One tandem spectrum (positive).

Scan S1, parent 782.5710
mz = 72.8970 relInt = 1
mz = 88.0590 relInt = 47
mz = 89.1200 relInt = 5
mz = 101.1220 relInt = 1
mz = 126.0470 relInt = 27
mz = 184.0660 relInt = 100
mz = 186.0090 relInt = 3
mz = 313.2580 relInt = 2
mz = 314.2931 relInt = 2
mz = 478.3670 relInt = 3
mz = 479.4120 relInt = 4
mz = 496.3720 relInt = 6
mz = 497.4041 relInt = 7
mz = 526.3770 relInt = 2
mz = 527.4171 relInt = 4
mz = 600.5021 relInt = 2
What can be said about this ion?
Tentative composition C44H81NO8P+. Another ion of the same compound would help confirm this. RT = 24.5 min

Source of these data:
Species: Homo sapiens
Instrument: Orbitrap Eclipse
Run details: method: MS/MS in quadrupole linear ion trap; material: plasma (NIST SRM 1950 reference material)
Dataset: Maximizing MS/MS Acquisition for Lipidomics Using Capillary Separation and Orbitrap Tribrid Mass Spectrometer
Keywords: lipidomics, nanoLC, tribrid instrument
Accession: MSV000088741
